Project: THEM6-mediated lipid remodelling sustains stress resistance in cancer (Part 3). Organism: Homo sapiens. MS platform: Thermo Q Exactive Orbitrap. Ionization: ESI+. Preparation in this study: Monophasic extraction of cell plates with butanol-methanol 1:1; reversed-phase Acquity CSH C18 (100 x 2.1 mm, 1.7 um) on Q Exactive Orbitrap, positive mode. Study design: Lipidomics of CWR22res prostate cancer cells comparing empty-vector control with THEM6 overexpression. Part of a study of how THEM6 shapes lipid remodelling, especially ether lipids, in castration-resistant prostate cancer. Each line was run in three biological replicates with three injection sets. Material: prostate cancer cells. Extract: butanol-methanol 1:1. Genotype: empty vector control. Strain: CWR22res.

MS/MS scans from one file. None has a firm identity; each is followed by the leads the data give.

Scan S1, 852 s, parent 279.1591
149.0228(100) "C8H5O3+",
57.0700(21) "C4H9+"
[M+H]+ of C16H22O4; a weak lead is Dibutyl phthalate, CCCCOC(=O)c1ccccc1C(=O)OCCCC or something close to it. Likely class: Benzene and substituted derivatives.
Candidates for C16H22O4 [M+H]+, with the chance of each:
  Dibutyl phthalate, CCCCOC(=O)c1ccccc1C(=O)OCCCC (55%)
  Diisobutyl phthalate, CC(C)COC(=O)c1ccccc1C(=O)OCC(C)C (11%)
  other (34%)

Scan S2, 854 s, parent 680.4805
607.3889(100) "C38H56O4P+",
663.4550(82) "C42H64O4P+",
551.3224(50),
495.2595(22),
538.0366(18),
564.4599(16),
201.2164(14),
163.8750(14),
293.2894(14),
58.0707(12)
Ion formula probably C42H67NO4P+. The call may need more than this one scan.
Candidates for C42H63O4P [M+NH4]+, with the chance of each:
  Tris(2,4-di-tert-butylphenyl)phosphate, CC(C)(C)c1ccc(OP(=O)(Oc2ccc(C(C)(C)C)cc2C(C)(C)C)Oc2ccc(C(C)(C)C)cc2C(C)(C)C)c(C(C)(C)C)c1 (43%)
  other (57%)

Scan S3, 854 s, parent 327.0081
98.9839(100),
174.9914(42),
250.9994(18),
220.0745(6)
Ion formula probably C9H19Cl3O4P+.
Candidates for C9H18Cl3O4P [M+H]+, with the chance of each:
  Tris(2-chloropropyl) phosphate, CC(Cl)COP(=O)(OCC(C)Cl)OCC(C)Cl (39%)
  Tris(1-chloro-2-propyl)phosphate, CC(CCl)OP(=O)(OC(C)CCl)OC(C)CCl (17%)
  bis(1-chloropropan-2-yl) 2-chloropropyl phosphate, CC(Cl)COP(=O)(OC(C)CCl)OC(C)CCl (6%)
  1-chloropropan-2-yl bis(2-chloropropyl) phosphate, CC(Cl)COP(=O)(OCC(C)Cl)OC(C)CCl (4%)
  Tris(3-chloropropyl) phosphate, O=P(OCCCCl)(OCCCCl)OCCCCl (4%)
  other (30%)

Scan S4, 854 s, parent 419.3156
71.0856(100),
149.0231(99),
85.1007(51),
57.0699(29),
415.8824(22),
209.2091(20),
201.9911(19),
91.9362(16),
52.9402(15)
Tentative formulas, best first: C26H43O4+, score 0.67. If right, neutral C26H42O4, [M+H]+. Under C26H43O4+: main product ions: 149.0231 C8H5O3+, 85.1007 C6H13+, 71.0856 C5H11+, 57.0699 C4H9+. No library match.

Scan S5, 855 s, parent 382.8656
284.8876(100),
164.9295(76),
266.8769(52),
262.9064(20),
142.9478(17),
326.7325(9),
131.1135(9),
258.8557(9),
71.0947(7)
Likely inorganic or metal-containing ion.

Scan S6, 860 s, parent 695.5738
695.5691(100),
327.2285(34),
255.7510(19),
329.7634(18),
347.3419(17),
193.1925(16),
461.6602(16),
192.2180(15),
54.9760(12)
A weak lead: CE 20:4, C47H76O2, [M+Na]+.

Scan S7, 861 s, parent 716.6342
369.3500(100) "C27H45+",
480.7529(11),
73.2033(9),
109.9811(8),
62.6667(8),
75.5671(7),
52.3753(7),
56.7028(7),
56.7770(6),
55.2172(6)
A weak lead: CE 22:5, C49H78O2, [M+NH4]+.

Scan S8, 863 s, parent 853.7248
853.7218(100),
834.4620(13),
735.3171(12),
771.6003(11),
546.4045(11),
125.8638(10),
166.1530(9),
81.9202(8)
The ion is C53H98NaO6+. Another ion of the same compound would help confirm this.

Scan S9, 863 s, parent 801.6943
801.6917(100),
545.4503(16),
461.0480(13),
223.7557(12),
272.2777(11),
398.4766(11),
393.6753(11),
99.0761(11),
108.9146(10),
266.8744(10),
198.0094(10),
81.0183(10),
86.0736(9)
The ion is C49H94NaO6+. Another ion of the same compound would help confirm this.

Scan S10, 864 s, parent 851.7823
551.4915(100),
550.4877(72),
552.4965(71) "C34H66NO4+",
578.5140(62) "C36H68NO4+",
579.5206(35),
577.5092(35),
553.4359(29),
264.7738(27),
208.9997(26),
396.2075(26),
216.7774(23),
118.1381(21)
Ion formula probably C52H103N2O6+. Another ion of the same compound would help confirm this.

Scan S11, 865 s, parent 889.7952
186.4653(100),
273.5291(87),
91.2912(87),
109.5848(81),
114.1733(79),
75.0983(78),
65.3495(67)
Ion formula probably C55H105N2O6+. Another ion of the same compound would help confirm this. Some main peaks are unassigned, so the spectrum may be mixed.

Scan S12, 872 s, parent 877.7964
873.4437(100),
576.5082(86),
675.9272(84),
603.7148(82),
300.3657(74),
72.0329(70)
The ion is C54H105N2O6+. Another ion of the same compound would help confirm this. Some main peaks are unassigned, so the spectrum may be mixed.

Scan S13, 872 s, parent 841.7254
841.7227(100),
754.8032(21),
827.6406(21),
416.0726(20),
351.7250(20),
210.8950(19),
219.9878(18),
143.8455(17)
The ion is C52H98NaO6+. Another ion of the same compound would help confirm this. Some main peaks are unassigned, so the spectrum may be mixed.

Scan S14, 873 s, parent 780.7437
535.5063(100) "C35H67O3+",
507.4756(93) "C33H63O3+",
71.0854(54) "C5H11+",
505.0107(50),
85.1011(49) "C6H13+",
177.1092(47),
421.2079(47),
123.9359(44),
204.1145(41) "C13H16O2+•"
Ion formula probably C49H98NO5+.

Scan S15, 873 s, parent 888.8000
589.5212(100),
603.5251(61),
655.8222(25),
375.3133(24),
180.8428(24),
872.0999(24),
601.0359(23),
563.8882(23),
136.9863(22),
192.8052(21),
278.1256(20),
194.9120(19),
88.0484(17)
The ion is C56H106NO6+.

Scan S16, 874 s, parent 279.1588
149.0229(100) "C8H5O3+",
57.0701(22) "C4H9+",
164.9300(3)
[M+H]+ of C16H22O4; a weak lead is Dibutyl phthalate, CCCCOC(=O)c1ccccc1C(=O)OCCCC or something close to it. Likely class: Benzene and substituted derivatives.
Candidates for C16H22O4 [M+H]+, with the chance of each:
  Dibutyl phthalate, CCCCOC(=O)c1ccccc1C(=O)OCCCC (55%)
  Diisobutyl phthalate, CC(C)COC(=O)c1ccccc1C(=O)OCC(C)C (11%)
  other (34%)

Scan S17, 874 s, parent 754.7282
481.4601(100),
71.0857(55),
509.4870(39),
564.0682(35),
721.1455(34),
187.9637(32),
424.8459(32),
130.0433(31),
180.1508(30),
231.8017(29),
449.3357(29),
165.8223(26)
C47H96NO5+; most likely C47H92O5 as [M+NH4]+. No structure assigned. Some main peaks are unassigned, so the spectrum may be mixed.

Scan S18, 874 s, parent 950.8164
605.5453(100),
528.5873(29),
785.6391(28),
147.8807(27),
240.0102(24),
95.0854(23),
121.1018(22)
C61H108NO6+; most likely C61H104O6 as [M+NH4]+. No structure assigned.

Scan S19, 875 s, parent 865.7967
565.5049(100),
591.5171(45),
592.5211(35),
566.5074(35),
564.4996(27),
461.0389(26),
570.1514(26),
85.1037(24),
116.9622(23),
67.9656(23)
Ion formula probably C53H105N2O6+. Another ion of the same compound would help confirm this.
